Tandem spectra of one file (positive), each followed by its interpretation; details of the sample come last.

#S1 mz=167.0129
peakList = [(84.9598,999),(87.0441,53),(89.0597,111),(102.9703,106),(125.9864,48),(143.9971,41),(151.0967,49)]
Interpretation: Likely inorganic or metal-containing ion. Confidence 0.80. Retention time: 0.7 min.

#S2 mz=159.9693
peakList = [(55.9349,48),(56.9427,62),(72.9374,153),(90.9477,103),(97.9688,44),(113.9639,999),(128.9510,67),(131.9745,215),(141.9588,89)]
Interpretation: Likely inorganic or metal-containing ion. Confidence 0.80. Retention time: 0.8 min.

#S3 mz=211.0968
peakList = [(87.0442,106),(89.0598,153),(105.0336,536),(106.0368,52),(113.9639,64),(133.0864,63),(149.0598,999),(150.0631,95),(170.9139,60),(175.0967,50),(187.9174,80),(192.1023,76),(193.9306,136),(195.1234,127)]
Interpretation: Tentatively 2-(2-Hydroxyethoxy)ethyl benzoate, O=C(OCCOCCO)c1ccccc1 or a related isomer (C11H14O4, [M+H]+). Class: Benzene and substituted derivatives. Confidence 0.52. Retention time: 0.7 min.
Annotated peaks: m/z 149.0598 C9H9O2+; m/z 105.0336 C7H5O+; m/z 89.0598 C4H9O2+; m/z 87.0442 C4H7O2+
Ranked candidates for C11H14O4 [M+H]+: 2-(2-Hydroxyethoxy)ethyl benzoate, O=C(OCCOCCO)c1ccccc1, p=0.43; something else, p=0.57

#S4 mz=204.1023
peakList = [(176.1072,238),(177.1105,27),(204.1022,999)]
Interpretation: Ion formula probably C12H14NO2+. Confidence 0.87. Retention time: 0.9 min.
Annotated peaks: m/z 204.1022 C12H14NO2+ precursor; m/z 176.1072 C11H14NO+

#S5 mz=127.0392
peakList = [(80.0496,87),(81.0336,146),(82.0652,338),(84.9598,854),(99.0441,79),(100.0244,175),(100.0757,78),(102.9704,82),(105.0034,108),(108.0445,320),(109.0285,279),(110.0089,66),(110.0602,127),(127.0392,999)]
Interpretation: Ion formula C6H7O3+; adduct and structure open. A better scan would help confirm this. Much of the strong signal is not assigned to this ion. Retention time: 0.6 min.

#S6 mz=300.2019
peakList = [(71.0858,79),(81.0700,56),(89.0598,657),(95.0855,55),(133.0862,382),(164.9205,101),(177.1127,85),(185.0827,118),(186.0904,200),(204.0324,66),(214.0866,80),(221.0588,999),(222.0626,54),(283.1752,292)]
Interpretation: Ion formula C12H30NO7+; adduct and structure open. Retention time: 0.7 min.

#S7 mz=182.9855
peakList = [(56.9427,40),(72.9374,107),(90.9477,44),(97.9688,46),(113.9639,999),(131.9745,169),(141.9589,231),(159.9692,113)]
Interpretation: Likely inorganic or metal-containing ion. Confidence 0.80. Retention time: 0.7 min.

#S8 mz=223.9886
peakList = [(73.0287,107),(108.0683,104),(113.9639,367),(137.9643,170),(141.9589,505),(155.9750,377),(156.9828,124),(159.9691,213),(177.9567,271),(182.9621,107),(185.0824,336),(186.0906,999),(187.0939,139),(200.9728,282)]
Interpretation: Likely inorganic or metal-containing ion. Confidence 0.80. Retention time: 0.9 min.

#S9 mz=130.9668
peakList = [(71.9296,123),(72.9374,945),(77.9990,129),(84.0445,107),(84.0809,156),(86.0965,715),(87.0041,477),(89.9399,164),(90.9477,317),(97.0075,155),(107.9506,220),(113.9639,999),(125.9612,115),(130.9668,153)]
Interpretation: Likely iron adduct ion: FeC2H5NO2+. Confidence 0.97. Retention time: 0.9 min.

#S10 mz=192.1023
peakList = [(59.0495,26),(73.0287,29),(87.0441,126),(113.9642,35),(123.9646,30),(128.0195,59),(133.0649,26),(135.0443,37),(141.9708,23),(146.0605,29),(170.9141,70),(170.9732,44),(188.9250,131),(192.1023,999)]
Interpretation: Ion formula C11H14NO2+; adduct and structure open. Possibly formed in the source. Retention time: 0.8 min.

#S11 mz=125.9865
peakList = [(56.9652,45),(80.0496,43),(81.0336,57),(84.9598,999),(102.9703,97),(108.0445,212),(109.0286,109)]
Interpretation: Likely calcium adduct ion: CaC3H4NO2+. Confidence 0.65. Retention time: 0.8 min.

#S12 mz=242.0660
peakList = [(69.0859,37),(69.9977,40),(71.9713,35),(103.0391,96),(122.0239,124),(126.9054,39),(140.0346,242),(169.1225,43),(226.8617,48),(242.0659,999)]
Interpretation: Candidate ion formulas, none certain: C10H12NO6+ (49% of fragment height). If right, neutral C10H11NO6, [M+H]+. Under C10H12NO6+: peaks explained: 140.0346 C6H6NO3+, 122.0239 C6H4NO2+, 103.0391 C4H7O3+. Retention time: 0.9 min.

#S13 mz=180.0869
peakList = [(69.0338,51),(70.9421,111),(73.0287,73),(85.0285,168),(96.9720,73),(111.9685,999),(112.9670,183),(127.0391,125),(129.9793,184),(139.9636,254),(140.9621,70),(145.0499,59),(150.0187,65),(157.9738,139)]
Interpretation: Ion formula probably C6H14NO5+. A better scan would help confirm this. Much of the strong signal is not assigned to this ion. Retention time: 0.8 min.

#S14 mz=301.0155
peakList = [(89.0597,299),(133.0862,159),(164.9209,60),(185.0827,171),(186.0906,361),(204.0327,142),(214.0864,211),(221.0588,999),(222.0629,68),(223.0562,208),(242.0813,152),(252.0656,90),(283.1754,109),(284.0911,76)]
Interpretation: Mass differences fit SO3 to 221.0588. Low-mass fragments fit 89.0597 C4H9O2+. Possible markers: 89.0597 (polyethylene glycol unit). Candidate ion formulas, none certain: C10H10ClN4O3S+ (41% of fragment height). Retention time: 0.7 min.

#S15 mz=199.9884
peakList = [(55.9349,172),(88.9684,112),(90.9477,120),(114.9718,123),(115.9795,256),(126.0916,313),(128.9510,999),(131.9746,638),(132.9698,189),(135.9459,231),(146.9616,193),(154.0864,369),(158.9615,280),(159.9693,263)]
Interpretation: Likely inorganic or metal-containing ion. Confidence 0.80. Retention time: 0.7 min.

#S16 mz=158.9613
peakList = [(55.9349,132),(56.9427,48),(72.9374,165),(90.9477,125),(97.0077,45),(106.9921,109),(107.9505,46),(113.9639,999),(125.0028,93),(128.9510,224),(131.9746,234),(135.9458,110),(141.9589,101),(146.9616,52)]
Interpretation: Likely inorganic or metal-containing ion. Confidence 0.80. Retention time: 0.9 min.

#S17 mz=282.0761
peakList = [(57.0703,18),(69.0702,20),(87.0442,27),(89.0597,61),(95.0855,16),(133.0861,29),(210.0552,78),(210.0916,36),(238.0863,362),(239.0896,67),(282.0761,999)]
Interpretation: Ion formula probably C16H12NO4+. Confidence 0.63. Retention time: 0.8 min.
Annotated peaks: m/z 282.0761 C16H12NO4+ precursor; m/z 238.0863 C15H12NO2+; m/z 210.0916 C14H12NO+; m/z 210.0552 C13H8NO2+

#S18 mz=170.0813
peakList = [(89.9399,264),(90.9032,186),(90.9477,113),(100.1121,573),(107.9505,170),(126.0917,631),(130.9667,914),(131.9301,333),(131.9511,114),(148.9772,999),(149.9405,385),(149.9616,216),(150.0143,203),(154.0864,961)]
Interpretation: Ion formula C8H12NO3+; adduct and structure open. A better scan would help confirm this. Much of the strong signal is not assigned to this ion. Retention time: 0.9 min.

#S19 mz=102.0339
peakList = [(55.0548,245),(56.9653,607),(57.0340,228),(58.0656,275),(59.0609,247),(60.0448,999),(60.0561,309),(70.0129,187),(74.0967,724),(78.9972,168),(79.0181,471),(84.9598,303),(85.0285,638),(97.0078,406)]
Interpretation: No annotation. Retention time: 0.8 min.

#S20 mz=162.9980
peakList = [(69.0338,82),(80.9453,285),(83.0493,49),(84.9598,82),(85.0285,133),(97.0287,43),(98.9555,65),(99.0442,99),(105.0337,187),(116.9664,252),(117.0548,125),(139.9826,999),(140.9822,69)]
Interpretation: Likely inorganic or metal-containing ion. Confidence 0.80. Retention time: 0.9 min.

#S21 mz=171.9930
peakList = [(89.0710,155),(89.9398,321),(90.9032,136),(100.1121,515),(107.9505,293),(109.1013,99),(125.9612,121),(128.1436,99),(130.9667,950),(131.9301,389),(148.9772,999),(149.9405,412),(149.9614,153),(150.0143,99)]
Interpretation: Likely inorganic or metal-containing ion. Confidence 0.80. Retention time: 0.8 min.

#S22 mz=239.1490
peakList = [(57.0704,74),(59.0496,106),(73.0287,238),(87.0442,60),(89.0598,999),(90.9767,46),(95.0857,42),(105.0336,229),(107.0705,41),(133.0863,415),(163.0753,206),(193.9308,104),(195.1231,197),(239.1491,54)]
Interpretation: Tentatively pentaethylene glycol, OCCOCCOCCOCCOCCO (C10H22O6, [M+H]+). Class: Organooxygen compounds. Confidence 0.59. Retention time: 0.9 min.
Annotated peaks: m/z 239.1491 C10H23O6+ precursor; m/z 195.1231 C8H19O5+; m/z 133.0863 C6H13O3+; m/z 107.0705 C4H11O3+; m/z 105.0336 C7H5O+; m/z 95.0857 C7H11+; m/z 89.0598 C4H9O2+; m/z 87.0442 C4H7O2+; m/z 73.0287 C3H5O2+; m/z 59.0496 C3H7O+; m/z 57.0704 C4H9+
Ranked candidates for C10H22O6 [M+H]+: pentaethylene glycol, OCCOCCOCCOCCOCCO, p=0.59; something else, p=0.41

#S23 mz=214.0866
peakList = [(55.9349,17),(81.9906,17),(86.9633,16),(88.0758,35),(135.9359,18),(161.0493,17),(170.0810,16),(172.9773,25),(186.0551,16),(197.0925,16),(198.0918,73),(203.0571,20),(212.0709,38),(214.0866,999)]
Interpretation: Ion formula probably C13H12NO2+. Retention time: 0.8 min.

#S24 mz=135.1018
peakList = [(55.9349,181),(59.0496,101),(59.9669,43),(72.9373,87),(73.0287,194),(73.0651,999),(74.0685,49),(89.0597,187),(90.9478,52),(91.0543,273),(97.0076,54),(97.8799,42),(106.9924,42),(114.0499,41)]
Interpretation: Tentatively 2-(2-Ethoxyethoxy)ethanol, CCOCCOCCO (C6H14O3, [M+H]+). Class: Organooxygen compounds. Confidence 0.51. Retention time: 0.8 min.
Annotated peaks: m/z 89.0597 C4H9O2+; m/z 73.0651 C4H9O+; m/z 73.0287 C3H5O2+; m/z 59.0496 C3H7O+
Ranked candidates for C6H14O3 [M+H]+: 2-(2-Ethoxyethoxy)ethanol, CCOCCOCCO, p=0.51; something else, p=0.49

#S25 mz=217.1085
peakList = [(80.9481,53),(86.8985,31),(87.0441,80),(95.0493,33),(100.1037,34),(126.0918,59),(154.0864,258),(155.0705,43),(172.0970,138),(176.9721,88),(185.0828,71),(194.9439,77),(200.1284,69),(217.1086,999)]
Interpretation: Mass differences fit CH4O to 185.0828. Low-mass fragments fit 155.0705 C8H11O3+, 154.0864 C8H12NO2+, 95.0493 C6H7O+, 87.0441 C4H7O2+. Retention time: 0.9 min.

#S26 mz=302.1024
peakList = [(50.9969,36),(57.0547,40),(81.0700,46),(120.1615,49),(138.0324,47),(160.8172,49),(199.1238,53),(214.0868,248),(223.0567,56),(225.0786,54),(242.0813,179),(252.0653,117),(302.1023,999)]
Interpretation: Ion formula probably C16H16NO5+. Confidence 0.81. Retention time: 0.6 min.
Annotated peaks: m/z 302.1023 C16H16NO5+ precursor; m/z 252.0653 C15H10NO3+; m/z 242.0813 C14H12NO3+; m/z 225.0786 C14H11NO2+•; m/z 214.0868 C13H12NO2+; m/z 81.0700 C6H9+

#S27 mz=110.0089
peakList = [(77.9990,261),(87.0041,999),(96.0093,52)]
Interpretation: Likely magnesium adduct ion: MgC3H4NO2+. Confidence 0.94. Retention time: 0.7 min.

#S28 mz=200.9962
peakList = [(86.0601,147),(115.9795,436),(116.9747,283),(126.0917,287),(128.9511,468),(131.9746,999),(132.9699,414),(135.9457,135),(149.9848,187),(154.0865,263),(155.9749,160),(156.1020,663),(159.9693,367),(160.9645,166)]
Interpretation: Likely inorganic or metal-containing ion. Confidence 0.80. Retention time: 0.9 min.

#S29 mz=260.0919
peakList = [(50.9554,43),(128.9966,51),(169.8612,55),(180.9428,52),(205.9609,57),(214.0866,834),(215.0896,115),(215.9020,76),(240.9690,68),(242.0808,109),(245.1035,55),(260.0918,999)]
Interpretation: Ion formula probably C14H14NO4+. This ion alone may not settle the call. Confidence 0.61. Retention time: 0.9 min.
Annotated peaks: m/z 260.0918 C14H14NO4+ precursor; m/z 242.0808 C14H12NO3+; m/z 214.0866 C13H12NO2+

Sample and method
Instrument: Q Exactive
Study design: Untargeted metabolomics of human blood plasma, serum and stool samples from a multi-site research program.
This injection: run type: standard
Study: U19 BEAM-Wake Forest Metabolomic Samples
